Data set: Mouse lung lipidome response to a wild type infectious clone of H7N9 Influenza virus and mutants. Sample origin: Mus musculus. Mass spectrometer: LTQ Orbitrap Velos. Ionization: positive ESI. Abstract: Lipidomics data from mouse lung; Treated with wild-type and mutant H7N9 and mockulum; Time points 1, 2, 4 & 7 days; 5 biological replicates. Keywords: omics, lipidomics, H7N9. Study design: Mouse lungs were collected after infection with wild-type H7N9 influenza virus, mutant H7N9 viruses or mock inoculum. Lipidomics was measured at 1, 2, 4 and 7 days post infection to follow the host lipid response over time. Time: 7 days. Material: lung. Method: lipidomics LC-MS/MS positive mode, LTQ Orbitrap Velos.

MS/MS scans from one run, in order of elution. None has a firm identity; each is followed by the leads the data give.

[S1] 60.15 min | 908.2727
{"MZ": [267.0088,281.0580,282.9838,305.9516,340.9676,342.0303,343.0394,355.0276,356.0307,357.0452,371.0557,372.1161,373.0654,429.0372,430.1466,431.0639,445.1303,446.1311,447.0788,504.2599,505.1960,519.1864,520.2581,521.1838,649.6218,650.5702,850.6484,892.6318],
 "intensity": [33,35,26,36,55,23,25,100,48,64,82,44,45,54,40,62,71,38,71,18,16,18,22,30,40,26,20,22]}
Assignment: Likely siloxane background ion. A better scan would help confirm this. (p = 0.93)

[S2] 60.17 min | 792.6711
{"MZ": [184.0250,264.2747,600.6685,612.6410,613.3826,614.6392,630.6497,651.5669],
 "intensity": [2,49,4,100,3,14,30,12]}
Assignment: The ion is C48H90NO7+. A better scan would help confirm this.

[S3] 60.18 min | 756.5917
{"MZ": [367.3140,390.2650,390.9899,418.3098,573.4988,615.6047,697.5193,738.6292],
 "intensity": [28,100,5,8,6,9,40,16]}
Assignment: The ion is C43H83NO7P+. Likely class: Glycerophospholipids. A better scan would help confirm this. (p = 0.97).
Annotated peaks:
697.5193 C40H74O7P+ (loss of C3H9N)
573.4988 C34H70O4P+
418.3098 C22H45NO4P+
390.2650 C23H36NO4+
